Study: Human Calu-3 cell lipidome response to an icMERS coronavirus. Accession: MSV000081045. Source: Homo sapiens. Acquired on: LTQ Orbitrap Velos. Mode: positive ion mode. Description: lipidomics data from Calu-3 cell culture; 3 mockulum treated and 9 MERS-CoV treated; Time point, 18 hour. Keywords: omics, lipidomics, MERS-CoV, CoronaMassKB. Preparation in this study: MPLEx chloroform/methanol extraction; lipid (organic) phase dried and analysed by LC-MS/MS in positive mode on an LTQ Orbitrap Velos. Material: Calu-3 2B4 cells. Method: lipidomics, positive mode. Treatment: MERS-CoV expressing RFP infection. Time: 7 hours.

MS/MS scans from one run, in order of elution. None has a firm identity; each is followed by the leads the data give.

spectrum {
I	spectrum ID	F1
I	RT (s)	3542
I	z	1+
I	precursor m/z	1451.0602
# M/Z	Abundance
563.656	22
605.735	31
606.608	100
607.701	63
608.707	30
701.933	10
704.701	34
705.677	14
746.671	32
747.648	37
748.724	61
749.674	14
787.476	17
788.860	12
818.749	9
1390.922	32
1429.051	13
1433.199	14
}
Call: Tentative composition C79H154NO17P2+. Much of the strong signal is not assigned to this ion.

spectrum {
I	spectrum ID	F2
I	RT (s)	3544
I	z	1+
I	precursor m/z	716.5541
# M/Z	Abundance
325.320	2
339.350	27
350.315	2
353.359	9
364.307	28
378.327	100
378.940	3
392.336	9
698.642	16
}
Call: Tentative composition C40H79NO7P+. This scan alone may not settle the call.

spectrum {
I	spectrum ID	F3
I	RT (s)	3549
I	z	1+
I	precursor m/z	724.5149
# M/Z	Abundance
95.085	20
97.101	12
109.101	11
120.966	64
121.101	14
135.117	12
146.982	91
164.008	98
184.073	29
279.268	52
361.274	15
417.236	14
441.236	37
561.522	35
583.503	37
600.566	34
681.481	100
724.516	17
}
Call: By mass alone: 135.117 C10H15+, 121.101 C9H13+, 109.101 C8H13+, 97.101 C7H13+, 95.085 C7H11+.

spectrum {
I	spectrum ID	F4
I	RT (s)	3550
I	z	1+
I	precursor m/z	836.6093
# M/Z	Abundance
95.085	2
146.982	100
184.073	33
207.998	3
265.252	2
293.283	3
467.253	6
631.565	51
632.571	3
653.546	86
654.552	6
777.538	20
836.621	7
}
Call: Ion C46H88NNaO8P+, likely [M+Na]+ of C46H88NO8P; structure open. Likely class: Glycerophospholipids. This scan alone may not settle the call.
Peaks:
- 146.982 C2H5NaO4P+
- 467.253 C23H41NaO6P+
- 777.538 C43H79NaO8P+ loss of C3H9N
- 836.621 C46H88NNaO8P+ (precursor)

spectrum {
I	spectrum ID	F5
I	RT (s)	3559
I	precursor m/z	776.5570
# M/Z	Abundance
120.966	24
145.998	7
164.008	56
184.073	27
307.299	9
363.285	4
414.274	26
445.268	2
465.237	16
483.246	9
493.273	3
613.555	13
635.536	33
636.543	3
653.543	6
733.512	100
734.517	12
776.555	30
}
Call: Tentative composition C45H79NO7P+. This scan alone may not settle the call.

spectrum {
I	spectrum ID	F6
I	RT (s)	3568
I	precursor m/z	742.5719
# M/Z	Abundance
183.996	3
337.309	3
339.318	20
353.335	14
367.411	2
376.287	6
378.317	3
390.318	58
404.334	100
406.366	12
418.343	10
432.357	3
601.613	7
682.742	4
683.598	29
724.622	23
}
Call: Tentative composition C42H81NO7P+. This scan alone may not settle the call.

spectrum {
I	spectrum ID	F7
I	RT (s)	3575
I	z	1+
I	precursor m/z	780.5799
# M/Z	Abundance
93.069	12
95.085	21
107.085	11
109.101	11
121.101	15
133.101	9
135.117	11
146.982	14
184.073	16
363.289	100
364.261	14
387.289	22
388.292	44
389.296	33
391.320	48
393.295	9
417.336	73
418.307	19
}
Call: By mass alone: 135.117 C10H15+, 133.101 C10H13+, 121.101 C9H13+, 109.101 C8H13+, 107.085 C8H11+, 95.085 C7H11+, 93.069 C7H9+.

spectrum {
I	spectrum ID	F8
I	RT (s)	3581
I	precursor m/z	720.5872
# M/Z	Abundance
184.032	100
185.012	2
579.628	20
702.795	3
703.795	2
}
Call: Tentative composition C40H83NO7P+. This scan alone may not settle the call.

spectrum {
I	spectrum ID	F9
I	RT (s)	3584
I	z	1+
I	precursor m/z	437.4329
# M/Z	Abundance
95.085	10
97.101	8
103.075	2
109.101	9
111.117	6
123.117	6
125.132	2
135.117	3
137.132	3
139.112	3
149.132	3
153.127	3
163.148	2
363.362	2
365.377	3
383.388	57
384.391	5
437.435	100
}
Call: Tentative composition C29H57O2+. This ion alone may not settle the call.
Peaks:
- 95.085 C7H11+
- 97.101 C7H13+
- 109.101 C8H13+
- 111.117 C8H15+
- 123.117 C9H15+
- 125.132 C9H17+
- 135.117 C10H15+
- 137.132 C10H17+
- 139.112 C9H15O+
- 149.132 C11H17+
- 153.127 C10H17O+
- 163.148 C12H19+
- 363.362 C25H47O+ loss of C4H10O
- 365.377 C25H49O+ loss of C4H8O
- 383.388 C25H51O2+ loss of C4H6
- 437.435 C29H57O2+ (precursor)

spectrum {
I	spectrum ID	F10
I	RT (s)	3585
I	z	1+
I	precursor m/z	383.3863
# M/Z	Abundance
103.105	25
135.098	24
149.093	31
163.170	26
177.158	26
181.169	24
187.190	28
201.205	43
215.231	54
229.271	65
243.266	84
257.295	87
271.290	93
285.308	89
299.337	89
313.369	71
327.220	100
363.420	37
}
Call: Tentative composition C25H51O2+. This scan alone may not settle the call. Much of the strong signal is not assigned to this ion.

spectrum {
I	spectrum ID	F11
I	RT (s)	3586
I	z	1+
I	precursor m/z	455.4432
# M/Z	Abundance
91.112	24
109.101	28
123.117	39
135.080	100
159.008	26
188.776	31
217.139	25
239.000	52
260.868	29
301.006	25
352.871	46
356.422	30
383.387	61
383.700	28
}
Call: Tentative composition C29H59O3+.

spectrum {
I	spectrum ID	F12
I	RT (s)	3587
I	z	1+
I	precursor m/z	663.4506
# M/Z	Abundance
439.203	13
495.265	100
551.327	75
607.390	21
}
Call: Likely Tris(2,4-di-tert-butylphenyl)phosphate, CC(C)(C)c1ccc(OP(=O)(Oc2ccc(C(C)(C)C)cc2C(C)(C)C)Oc2ccc(C(C)(C)C)cc2C(C)(C)C)c(C(C)(C)C)c1 or a close isomer (C42H63O4P, [M+H]+).
Possible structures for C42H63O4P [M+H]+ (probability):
- Tris(2,4-di-tert-butylphenyl)phosphate, CC(C)(C)c1ccc(OP(=O)(Oc2ccc(C(C)(C)C)cc2C(C)(C)C)Oc2ccc(C(C)(C)C)cc2C(C)(C)C)c(C(C)(C)C)c1 40%
- tris(3,5-ditert-butylphenyl) phosphate, CC(C)(C)c1cc(OP(=O)(Oc2cc(C(C)(C)C)cc(C(C)(C)C)c2)Oc2cc(C(C)(C)C)cc(C(C)(C)C)c2)cc(C(C)(C)C)c1 4%
- other 56%
Peaks:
- 439.203 C26H32O4P+
- 495.265 C30H40O4P+
- 551.327 C34H48O4P+
- 607.390 C38H56O4P+ loss of C4H8

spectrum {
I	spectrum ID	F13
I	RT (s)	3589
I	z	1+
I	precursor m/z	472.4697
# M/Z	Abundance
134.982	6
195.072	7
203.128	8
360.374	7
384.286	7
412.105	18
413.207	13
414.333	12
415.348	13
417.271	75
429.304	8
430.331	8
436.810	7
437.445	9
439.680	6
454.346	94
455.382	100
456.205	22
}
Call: Tentative composition C29H62NO3+. This scan alone may not settle the call. Much of the strong signal is not assigned to this ion.

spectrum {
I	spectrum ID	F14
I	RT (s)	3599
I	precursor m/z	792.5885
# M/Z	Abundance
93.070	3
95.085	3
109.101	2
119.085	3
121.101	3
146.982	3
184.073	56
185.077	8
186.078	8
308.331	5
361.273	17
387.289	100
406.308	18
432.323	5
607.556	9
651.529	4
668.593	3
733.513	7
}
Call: Tentative composition C46H83NO7P+.
Peaks:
- 184.073 C5H15NO4P+
- 308.331 C21H42N+
- 361.273 C23H37O3+
- 387.289 C25H39O3+
- 406.308 C21H45NO4P+
- 432.323 C23H47NO4P+
- 733.513 C43H74O7P+ loss of C3H9N

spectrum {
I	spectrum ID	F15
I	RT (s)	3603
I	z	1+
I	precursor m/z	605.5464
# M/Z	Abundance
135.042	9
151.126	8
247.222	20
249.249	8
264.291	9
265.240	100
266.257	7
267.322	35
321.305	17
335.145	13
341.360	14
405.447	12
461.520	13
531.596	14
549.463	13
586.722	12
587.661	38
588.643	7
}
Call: Tentative composition C39H73O4+. This scan alone may not settle the call.

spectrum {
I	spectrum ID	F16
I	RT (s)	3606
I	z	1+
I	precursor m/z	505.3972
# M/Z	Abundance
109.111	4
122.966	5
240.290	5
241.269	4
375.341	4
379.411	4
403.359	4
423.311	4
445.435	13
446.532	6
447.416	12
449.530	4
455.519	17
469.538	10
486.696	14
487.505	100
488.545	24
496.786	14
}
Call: Tentative composition C30H53N2O4+. This scan alone may not settle the call.

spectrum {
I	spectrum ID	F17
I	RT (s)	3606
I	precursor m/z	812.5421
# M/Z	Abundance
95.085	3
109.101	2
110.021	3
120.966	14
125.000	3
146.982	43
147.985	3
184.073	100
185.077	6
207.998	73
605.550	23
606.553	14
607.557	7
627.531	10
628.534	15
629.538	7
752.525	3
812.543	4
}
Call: Probably PS 38:4, C44H78NO10P, as [M+H]+.
Peaks:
- 184.073 C5H15NO4P+
- 605.550 C39H73O4+
- 812.543 C44H79NO10P+ (precursor)

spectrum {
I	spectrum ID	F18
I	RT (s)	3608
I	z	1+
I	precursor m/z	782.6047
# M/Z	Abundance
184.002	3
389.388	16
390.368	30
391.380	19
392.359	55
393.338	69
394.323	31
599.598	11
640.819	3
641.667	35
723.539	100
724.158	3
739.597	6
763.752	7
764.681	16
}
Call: Tentative composition C45H85NO7P+. This scan alone may not settle the call.

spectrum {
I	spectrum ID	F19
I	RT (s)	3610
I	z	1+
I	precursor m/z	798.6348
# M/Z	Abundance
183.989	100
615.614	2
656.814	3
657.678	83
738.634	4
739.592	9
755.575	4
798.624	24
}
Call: Tentative composition C46H89NO7P+. This scan alone may not settle the call.

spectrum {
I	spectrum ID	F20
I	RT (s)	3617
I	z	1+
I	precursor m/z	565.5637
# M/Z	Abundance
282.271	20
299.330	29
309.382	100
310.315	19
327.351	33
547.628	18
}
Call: Ion formula C36H73N2O2+; adduct and structure open. This scan alone may not settle the call. Much of the strong signal is not assigned to this ion.

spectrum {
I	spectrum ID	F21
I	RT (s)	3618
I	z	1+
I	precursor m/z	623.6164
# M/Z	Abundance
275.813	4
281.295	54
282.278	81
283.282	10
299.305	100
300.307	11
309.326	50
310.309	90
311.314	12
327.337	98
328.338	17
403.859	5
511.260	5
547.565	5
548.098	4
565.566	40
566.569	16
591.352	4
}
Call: Tentative composition C38H79N4O2+. This scan alone may not settle the call.
Possible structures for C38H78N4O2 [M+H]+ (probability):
- CCCCCCCCCCCCCCCC(=O)NCCNCCNCCNC(=O)CCCCCCCCCCCCCCC 27%
- other 73%
Peaks:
- 281.295 C18H37N2+
- 282.278 C18H36NO+
- 299.305 C18H39N2O+
- 309.326 C20H41N2+
- 310.309 C20H40NO+
- 327.337 C20H43N2O+
- 547.565 C35H71N4+ loss of C3H8O2
- 565.566 C36H73N2O2+ loss of C2H6N2

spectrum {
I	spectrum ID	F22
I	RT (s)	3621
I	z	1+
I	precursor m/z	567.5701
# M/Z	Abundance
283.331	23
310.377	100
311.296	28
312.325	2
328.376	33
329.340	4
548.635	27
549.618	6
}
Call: Tentative composition C36H73N2O2+. What was isolated is the M+2 isotope of that ion.

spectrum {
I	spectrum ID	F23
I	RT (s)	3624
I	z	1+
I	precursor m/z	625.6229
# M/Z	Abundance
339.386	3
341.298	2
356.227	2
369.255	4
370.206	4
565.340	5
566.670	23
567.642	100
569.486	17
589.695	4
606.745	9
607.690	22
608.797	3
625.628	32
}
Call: Reads as inorganic or metal-containing ion.

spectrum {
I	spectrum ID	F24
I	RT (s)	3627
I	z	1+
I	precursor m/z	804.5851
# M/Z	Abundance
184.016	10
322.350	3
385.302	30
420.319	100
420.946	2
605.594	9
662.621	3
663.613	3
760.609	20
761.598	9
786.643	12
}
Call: Ion formula C47H83NO7P+; adduct and structure open. This scan alone may not settle the call.

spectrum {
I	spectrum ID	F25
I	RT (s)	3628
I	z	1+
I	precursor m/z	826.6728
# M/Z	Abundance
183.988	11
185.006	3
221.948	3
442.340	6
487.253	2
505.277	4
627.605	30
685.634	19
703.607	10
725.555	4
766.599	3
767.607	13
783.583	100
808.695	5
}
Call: Tentative composition C48H92NO9+. This scan alone may not settle the call.
